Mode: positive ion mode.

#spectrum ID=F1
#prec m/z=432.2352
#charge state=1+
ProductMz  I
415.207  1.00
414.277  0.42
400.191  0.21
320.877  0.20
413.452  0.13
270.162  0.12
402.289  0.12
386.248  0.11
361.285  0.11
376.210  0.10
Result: Tentative composition C24H34NO6+. This scan alone may not settle the call. tR 1150 s.

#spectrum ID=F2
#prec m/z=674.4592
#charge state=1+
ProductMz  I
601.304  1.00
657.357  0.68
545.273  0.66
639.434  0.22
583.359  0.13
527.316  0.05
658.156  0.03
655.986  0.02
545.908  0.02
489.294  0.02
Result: Tentative composition C39H64NO8+. This scan alone may not settle the call. Much of the strong signal is not assigned to this ion. tR 1159 s.

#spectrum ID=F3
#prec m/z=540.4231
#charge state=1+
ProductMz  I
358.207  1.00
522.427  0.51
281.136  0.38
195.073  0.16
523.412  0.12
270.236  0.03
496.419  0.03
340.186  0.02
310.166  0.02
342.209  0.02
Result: Tentative composition C31H58NO6+. This scan alone may not settle the call. Much of the strong signal is not assigned to this ion. tR 1161 s.

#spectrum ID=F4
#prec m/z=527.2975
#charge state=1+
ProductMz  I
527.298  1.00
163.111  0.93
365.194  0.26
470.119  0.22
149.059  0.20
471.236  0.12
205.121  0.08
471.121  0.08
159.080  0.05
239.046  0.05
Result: Precursor loses C4H8 to 471.236. C31H43O7+; most likely C31H42O7 as [M+H]+. No structure assigned. tR 1162 s.
Candidates, with the chance of each: CC(C)(C)c1cc(CCC(=O)OCC2(COC(=O)CCc3ccc(O)c(C(C)(C)C)c3)COC2)ccc1O as [M+H]+ (in silico) (0.17); CC(C)(C)c1cc(CCC(=O)OCC(CO)(CO)COC(=O)CCc2ccc(O)c(C(C)(C)C)c2)ccc1O as [M+H-H2O]+ (0.10); not listed (0.73)

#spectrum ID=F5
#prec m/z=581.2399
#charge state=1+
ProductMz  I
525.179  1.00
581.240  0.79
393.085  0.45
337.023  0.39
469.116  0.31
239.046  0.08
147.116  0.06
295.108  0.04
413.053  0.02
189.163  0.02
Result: Precursor loses C4H8 to 525.179. Low-mass fragments fit 147.116 C11H15+. tR 1164 s.

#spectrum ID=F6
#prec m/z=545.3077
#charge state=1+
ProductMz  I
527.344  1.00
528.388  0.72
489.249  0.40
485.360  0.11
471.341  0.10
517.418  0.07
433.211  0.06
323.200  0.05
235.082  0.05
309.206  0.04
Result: Tentative composition C31H45O8+. This ion alone may not settle the call. Much of the strong signal is not assigned to this ion. tR 1164 s.

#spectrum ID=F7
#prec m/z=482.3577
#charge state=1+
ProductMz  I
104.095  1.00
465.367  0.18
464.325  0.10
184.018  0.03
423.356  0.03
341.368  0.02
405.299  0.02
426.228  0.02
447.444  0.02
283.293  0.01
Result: Composition C24H53NO6P+; not identified further. This scan alone may not settle the call. Much of the strong signal is not assigned to this ion. tR 1165 s.

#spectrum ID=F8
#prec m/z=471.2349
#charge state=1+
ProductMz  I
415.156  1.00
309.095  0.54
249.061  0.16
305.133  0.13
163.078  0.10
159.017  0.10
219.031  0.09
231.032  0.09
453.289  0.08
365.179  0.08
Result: Composition C27H35O7+; not identified further. This scan alone may not settle the call. Much of the strong signal is not assigned to this ion. tR 1165 s.

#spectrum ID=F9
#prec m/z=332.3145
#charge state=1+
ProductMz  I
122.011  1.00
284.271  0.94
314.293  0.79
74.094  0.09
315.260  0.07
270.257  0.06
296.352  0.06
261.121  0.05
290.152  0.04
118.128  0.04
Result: Tentative composition C19H42NO3+. This scan alone may not settle the call. tR 1169 s.

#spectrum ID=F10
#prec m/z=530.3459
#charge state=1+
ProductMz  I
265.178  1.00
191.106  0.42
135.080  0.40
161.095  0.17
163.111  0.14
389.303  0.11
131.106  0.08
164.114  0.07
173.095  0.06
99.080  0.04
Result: Low-mass fragments fit 135.080 C9H11O+, 131.106 C7H15O2+. Tentative formulas, best first: C31H48NO6+ (score 0.34, explains 78%). tR 1169 s.

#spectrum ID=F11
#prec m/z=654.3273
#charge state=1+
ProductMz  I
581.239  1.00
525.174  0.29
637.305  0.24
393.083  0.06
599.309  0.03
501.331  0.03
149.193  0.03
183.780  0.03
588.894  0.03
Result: Tentative composition C33H54NO8P2+. tR 1171 s.
Candidates for C33H50O8P2 [M+NH4]+, with the chance of each: CC(C)(C)c1ccc(OP2(=O)OCC3(CO2)COP(=O)(Oc2ccc(C(C)(C)C)cc2C(C)(C)C)OC3)c(C(C)(C)C)c1 (0.33); not listed (0.67)

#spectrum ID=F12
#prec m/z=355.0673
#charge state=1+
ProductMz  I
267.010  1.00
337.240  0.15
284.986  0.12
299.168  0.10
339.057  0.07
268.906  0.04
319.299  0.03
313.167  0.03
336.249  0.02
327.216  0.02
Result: Likely siloxane background ion. This scan alone may not settle the call. tR 1178 s.

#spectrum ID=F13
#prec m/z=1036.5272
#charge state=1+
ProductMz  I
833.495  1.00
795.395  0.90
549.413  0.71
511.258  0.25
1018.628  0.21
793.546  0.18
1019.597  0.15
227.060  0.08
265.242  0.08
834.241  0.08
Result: Tentative composition C49H82NO22+. tR 1182 s.

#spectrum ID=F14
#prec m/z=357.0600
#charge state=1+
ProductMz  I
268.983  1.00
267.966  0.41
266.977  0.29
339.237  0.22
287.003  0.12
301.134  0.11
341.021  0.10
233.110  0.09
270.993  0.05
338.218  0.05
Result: Likely inorganic or metal-containing ion. This scan alone may not settle the call. tR 1184 s.

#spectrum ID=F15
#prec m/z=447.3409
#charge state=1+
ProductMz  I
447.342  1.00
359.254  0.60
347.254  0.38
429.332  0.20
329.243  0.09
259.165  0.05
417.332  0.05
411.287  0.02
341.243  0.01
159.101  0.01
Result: Precursor loses H2O to 429.332. Tentative composition C26H48NaO4+. This scan alone may not settle the call. tR 1184 s.

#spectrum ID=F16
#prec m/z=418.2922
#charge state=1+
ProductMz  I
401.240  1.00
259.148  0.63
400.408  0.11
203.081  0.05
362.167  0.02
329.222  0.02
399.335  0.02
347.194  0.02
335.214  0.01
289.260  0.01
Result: Tentative composition C25H40NO4+. This scan alone may not settle the call. Much of the strong signal is not assigned to this ion. tR 1186 s.

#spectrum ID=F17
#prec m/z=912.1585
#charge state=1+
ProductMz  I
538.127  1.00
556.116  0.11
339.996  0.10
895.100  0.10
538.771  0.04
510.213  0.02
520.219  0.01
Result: [M+H]+ of C27H44N7O20P3S; probably 3-Hydroxy-3-methylglutaryl-CoA, CC(O)(CC(=O)O)CC(=O)SCCNC(=O)CCNC(=O)C(O)C(C)(C)COP(=O)(O)OP(=O)(O)OCC1OC(n2cnc3c(N)ncnc32)C(O)C1OP(=O)(O)O or a near isomer. Class: Fatty Acyls. tR 1198 s.
Candidates for C27H44N7O20P3S [M+H]+, with the chance of each: 3-Hydroxy-3-methylglutaryl-CoA, CC(O)(CC(=O)O)CC(=O)SCCNC(=O)CCNC(=O)C(O)C(C)(C)COP(=O)(O)OP(=O)(O)OCC1OC(n2cnc3c(N)ncnc32)C(O)C1OP(=O)(O)O (0.21); 3-Hydroxyadipyl-CoA, CC(C)(COP(=O)(O)OP(=O)(O)OCC1OC(n2cnc3c(N)ncnc32)C(O)C1OP(=O)(O)O)C(O)C(=O)NCCC(=O)NCCSC(=O)CC(O)CCC(=O)O (0.04); not listed (0.75)

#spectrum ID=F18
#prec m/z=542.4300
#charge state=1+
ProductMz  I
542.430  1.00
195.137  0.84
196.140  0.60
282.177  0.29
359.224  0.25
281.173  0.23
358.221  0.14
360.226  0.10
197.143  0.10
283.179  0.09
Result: No annotation. tR 1198 s.

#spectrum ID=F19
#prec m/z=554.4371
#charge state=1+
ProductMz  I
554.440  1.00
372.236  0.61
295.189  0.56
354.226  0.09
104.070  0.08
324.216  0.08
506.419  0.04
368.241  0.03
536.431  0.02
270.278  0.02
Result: Tentative composition C32H60NO6+. This scan alone may not settle the call. tR 1201 s.

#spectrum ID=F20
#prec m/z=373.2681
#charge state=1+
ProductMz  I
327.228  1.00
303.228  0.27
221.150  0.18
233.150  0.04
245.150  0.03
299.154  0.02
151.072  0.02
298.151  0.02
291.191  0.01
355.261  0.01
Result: Precursor loses C2H6O to 327.228. Tentative formulas, best first: C19H37N2O5+ (score 0.46, explains 35%). tR 1203 s.

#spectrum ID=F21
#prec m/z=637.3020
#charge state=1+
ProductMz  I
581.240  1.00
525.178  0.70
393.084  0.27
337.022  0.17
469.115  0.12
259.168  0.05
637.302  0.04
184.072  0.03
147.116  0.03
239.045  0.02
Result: Precursor loses C4H8 to 581.240. Tentatively CC(C)(C)c1ccc(OP2(=O)OCC3(CO2)COP(=O)(Oc2ccc(C(C)(C)C)cc2C(C)(C)C)OC3)c(C(C)(C)C)c1 (C33H50O8P2, [M+H]+). This scan alone may not settle the call. tR 1206 s.
Candidates for C33H50O8P2 [M+H]+, with the chance of each: CC(C)(C)c1ccc(OP2(=O)OCC3(CO2)COP(=O)(Oc2ccc(C(C)(C)C)cc2C(C)(C)C)OC3)c(C(C)(C)C)c1 (0.60); not listed (0.40)

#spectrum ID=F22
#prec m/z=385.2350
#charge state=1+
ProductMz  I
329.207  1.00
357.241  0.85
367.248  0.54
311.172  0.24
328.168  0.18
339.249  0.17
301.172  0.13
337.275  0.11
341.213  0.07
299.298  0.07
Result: Precursor loses CO to 357.241. Tentative composition C24H33O4+. This scan alone may not settle the call. Much of the strong signal is not assigned to this ion. tR 1209 s.

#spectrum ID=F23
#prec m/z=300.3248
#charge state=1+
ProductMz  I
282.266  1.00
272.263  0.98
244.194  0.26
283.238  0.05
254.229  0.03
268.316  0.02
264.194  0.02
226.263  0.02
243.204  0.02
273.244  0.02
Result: Composition C19H42NO+; not identified further. This scan alone may not settle the call. Much of the strong signal is not assigned to this ion. tR 1220 s.

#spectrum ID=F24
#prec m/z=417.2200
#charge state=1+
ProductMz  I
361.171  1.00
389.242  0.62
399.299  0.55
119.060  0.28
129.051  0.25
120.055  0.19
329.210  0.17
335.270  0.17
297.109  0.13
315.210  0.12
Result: Low-mass fragments fit 120.055 C6H6N3+, 119.060 C7H7N2+. tR 1221 s.

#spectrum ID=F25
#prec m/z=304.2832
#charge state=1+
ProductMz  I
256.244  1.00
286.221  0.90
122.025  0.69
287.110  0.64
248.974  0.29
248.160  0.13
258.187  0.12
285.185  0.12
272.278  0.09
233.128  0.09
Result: Tentative composition C17H38NO3+. This scan alone may not settle the call. Much of the strong signal is not assigned to this ion. tR 1222 s.

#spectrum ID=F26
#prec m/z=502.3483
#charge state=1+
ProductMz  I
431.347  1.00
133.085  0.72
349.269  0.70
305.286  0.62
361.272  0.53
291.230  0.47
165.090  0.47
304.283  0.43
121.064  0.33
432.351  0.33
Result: Low-mass fragments fit 133.085 C6H13O3+, 121.064 C8H9O+. Often a marker: 133.085 (polyethylene glycol unit); isomers are possible. tR 1223 s.

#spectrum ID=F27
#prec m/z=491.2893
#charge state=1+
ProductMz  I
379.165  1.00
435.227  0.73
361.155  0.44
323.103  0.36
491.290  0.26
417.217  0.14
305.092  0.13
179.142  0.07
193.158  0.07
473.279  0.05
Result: Precursor loses C4H8 to 435.227. C28H44O5P+; most likely C28H43O5P as [M+H]+. No structure assigned. tR 1225 s.

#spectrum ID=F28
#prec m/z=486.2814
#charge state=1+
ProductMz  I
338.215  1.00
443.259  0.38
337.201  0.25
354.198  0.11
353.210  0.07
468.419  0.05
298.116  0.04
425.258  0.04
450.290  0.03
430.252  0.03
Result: Tentative composition C28H40NO6+. This scan alone may not settle the call. Much of the strong signal is not assigned to this ion. tR 1229 s.

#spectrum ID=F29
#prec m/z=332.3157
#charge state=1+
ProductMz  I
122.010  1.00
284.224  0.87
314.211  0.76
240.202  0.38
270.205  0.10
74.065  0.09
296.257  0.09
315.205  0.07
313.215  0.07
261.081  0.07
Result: Tentative composition C19H42NO3+. This scan alone may not settle the call. tR 1231 s.

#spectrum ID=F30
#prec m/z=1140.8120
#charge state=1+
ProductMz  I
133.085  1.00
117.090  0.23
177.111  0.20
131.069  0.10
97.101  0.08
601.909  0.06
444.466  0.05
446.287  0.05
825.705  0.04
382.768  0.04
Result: [M+NH4]+ of C56H114O21; a weak lead is Polyethylene glycol cetyl ether, CCCCCCCCCCCCCCCCOCCOCCOCCOCCOCCOCCOCCOCCOCCOCCOCCOCCOCCOCCOCCOCCOCCOCCOCCOCCO or something close to it. tR 1234 s.
Candidates for C56H114O21 [M+NH4]+, with the chance of each: Polyethylene glycol cetyl ether, CCCCCCCCCCCCCCCCOCCOCCOCCOCCOCCOCCOCCOCCOCCOCCOCCOCCOCCOCCOCCOCCOCCOCCOCCOCCO (0.51); CC(C)CCCCCCCCCCCCCOCCOCCOCCOCCOCCOCCOCCOCCOCCOCCOCCOCCOCCOCCOCCOCCOCCOCCOCCOCCO (0.03); not listed (0.46)

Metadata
Source: Homo sapiens
MS platform: LTQ Orbitrap Velos
Preparation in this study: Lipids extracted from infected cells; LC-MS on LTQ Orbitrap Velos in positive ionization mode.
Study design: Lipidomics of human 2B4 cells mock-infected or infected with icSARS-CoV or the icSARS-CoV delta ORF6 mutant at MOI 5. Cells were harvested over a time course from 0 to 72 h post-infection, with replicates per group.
Sample: dose: MOI 5; time: 48 h post-infection; method: lipidomics, positive ionization, LTQ Orbitrap Velos; treatment: icSARS-CoV infection; strain: 2B4; material: cells
Data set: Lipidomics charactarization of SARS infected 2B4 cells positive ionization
